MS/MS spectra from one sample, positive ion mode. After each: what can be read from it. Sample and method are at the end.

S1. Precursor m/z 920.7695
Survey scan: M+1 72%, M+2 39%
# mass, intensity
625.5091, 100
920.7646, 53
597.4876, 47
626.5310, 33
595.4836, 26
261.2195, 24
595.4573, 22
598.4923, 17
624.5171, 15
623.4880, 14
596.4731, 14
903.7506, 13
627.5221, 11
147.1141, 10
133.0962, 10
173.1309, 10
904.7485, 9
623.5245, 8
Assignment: Precursor loses NH3 to 903.7506. Formula: undetermined. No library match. Observed at 7.9 min. Collision energy 20.

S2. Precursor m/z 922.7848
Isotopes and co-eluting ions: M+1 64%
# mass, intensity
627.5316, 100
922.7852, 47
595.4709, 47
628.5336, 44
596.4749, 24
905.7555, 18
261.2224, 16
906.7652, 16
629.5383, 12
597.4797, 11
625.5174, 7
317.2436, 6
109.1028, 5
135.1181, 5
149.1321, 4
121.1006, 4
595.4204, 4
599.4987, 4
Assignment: Ion formula C59H104NO6+; adduct and structure open. Observed at 8.2 min. Collision energy 20.

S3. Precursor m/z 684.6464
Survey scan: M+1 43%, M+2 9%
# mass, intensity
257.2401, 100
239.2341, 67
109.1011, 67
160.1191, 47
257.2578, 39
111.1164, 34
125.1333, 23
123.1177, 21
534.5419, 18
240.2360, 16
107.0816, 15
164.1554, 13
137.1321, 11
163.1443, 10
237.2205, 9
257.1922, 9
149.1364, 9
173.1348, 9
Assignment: Tentative composition C42H86NO5+. Much of the strong signal is not assigned to this ion. Observed at 8.3 min. Collision energy 20.

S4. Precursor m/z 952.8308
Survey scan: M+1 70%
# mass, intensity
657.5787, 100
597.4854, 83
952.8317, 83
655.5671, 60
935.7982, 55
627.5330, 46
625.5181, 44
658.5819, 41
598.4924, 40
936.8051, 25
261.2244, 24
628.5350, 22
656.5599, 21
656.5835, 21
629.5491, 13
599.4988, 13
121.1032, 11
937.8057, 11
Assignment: Ion formula C61H110NO6+; adduct and structure open. Observed at 8.9 min. Collision energy 20.

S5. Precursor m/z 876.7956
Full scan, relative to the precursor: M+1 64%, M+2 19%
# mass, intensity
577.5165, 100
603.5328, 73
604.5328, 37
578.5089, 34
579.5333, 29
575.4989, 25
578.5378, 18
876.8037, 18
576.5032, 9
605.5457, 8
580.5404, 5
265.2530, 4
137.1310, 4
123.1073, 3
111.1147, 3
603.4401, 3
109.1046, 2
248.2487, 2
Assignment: Ion formula C55H106NO6+; adduct and structure open. This scan alone may not settle the call. Observed at 9.0 min. Collision energy 20.

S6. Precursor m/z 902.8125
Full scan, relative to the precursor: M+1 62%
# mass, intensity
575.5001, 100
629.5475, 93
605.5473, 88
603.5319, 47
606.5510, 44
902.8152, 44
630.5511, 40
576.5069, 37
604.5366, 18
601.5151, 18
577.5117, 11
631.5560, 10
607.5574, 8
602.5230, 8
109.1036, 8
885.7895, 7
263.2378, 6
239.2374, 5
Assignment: Ion formula C57H108NO6+; adduct and structure open. This scan alone may not settle the call. Observed at 9.1 min. Collision energy 20.

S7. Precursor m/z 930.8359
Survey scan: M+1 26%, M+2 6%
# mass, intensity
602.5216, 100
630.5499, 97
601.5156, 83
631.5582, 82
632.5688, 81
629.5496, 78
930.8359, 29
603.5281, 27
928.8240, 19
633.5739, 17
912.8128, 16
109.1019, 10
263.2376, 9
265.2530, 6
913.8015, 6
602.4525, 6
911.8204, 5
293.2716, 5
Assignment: Ion formula C59H110NO6+; adduct and structure open. Likely class: Glycerolipids. The selected precursor is its M+2 isotope peak. (p = 0.97). Observed at 9.1 min. Collision energy 20.

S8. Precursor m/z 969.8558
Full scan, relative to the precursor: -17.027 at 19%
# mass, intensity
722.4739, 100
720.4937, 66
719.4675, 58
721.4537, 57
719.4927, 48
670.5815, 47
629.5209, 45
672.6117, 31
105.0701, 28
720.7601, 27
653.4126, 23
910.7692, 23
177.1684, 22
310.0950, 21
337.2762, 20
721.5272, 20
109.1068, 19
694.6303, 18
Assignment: Ion formula C61H113N2O6+; adduct and structure open. Another ion of the same compound would help confirm this. Much of the strong signal is not assigned to this ion. Observed at 9.2 min. Collision energy 20.

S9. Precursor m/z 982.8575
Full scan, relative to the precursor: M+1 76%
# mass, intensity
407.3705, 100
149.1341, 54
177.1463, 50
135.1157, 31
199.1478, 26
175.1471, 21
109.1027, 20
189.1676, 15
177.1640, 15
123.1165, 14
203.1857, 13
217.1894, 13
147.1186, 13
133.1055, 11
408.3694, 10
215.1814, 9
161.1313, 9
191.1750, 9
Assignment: Formula: undetermined. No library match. Observed at 9.3 min. Collision energy 20.

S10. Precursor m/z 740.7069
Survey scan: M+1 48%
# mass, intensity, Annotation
257.2499, 100, C16H33O2+
109.1017, 79, C8H13+
111.1178, 50, C8H15+
239.2341, 38, 
258.2574, 37, 
139.1469, 30, 
554.5306, 30, 
123.1223, 24, 
123.1145, 22, 
258.2456, 21, 
285.2714, 21, 
166.1647, 19, 
261.1787, 18, 
149.1340, 17, C11H17+
333.3567, 13, 
137.1364, 13, 
153.1708, 13, 
606.6200, 13, C40H80NO2+
Assignment: Tentative composition C46H94NO5+. This scan alone may not settle the call. (p = 0.77). Observed at 9.3 min. Collision energy 20.

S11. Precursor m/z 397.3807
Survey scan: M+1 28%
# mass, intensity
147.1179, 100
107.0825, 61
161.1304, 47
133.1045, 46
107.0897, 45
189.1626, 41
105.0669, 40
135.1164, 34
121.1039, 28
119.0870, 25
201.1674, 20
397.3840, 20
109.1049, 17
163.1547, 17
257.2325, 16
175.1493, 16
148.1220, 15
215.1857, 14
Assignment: Ion formula C29H49+; adduct and structure open. May be an in-source fragment. Much of the strong signal is not assigned to this ion. Observed at 9.5 min. Collision energy 20.

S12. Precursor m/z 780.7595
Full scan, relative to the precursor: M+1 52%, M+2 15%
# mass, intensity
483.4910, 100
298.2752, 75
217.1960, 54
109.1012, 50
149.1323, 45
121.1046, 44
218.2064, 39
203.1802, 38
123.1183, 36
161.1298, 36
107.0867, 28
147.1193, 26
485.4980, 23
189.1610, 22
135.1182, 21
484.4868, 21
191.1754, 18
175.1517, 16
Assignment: Low-mass fragments fit 149.1323 C11H17+, 109.1012 C8H13+, 107.0867 C8H11+. Formula: undetermined. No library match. Observed at 9.6 min. Collision energy 20.

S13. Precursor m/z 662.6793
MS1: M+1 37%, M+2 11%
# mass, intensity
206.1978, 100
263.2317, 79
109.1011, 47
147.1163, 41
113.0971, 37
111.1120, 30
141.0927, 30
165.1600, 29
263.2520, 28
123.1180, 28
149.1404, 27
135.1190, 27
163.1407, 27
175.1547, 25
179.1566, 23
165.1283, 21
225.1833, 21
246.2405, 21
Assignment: Low-mass fragments fit 165.1283 C11H17O+, 149.1404 C5H17N4O+, 113.0971 C7H13O+, 109.1011 C8H13+. Formula: undetermined. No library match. Observed at 9.6 min. Collision energy 20.

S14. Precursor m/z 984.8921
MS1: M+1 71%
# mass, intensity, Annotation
629.5466, 100, 
657.5814, 74, C43H77O4+
687.6170, 65, C44H81NO4+•
630.5529, 49, 
658.5824, 36, 
688.6365, 18, C45H84O4+•
685.6042, 15, C44H79NO4+•
687.6501, 15, C42H87O6+
689.6234, 12, 
659.5989, 11, C43H79O4+
601.5094, 8, 
967.8631, 8, 
658.9186, 7, 
688.6028, 7, 
293.2904, 7, 
631.5451, 7, 
263.2296, 6, 
686.6321, 5, C41H84NO6+
Assignment: Ion formula C63H118NO6+; adduct and structure open. Likely class: Glycerolipids. (p = 0.99). Observed at 10.1 min. Collision energy 20.

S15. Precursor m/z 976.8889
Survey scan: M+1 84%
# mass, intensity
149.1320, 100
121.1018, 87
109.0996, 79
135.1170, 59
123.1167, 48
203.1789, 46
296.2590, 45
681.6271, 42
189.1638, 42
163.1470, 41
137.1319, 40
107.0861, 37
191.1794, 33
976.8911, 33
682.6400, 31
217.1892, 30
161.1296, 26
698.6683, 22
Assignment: Low-mass fragments fit 107.0861 C8H11+. Formula: undetermined. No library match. Observed at 10.4 min. Collision energy 20.

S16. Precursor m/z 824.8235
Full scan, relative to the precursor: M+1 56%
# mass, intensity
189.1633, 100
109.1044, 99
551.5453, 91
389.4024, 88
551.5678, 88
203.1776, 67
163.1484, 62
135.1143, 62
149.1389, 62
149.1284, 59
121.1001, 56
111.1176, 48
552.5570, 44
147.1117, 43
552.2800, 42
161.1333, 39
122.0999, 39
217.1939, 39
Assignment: Low-mass fragments fit 163.1484 C12H19+, 161.1333 C12H17+, 149.1284 C6H17N2O2+, 111.1176 C8H15+. Formula: undetermined. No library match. Observed at 10.7 min. Collision energy 20.

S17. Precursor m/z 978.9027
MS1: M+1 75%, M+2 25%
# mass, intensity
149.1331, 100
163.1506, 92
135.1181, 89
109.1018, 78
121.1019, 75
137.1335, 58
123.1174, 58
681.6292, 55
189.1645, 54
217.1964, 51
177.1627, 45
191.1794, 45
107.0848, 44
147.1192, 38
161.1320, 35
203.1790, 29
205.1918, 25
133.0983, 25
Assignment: Low-mass fragments fit 149.1331 C11H17+, 137.1335 C10H17+, 109.1018 C8H13+. Formula: undetermined. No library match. Observed at 10.7 min. Collision energy 20.

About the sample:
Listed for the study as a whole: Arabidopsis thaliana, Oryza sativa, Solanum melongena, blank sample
Mass spectrometer: Waters XEVO-G2QTOF
Study: A lipidome atlas in MS-DIAL 4 (Plants study)
Repository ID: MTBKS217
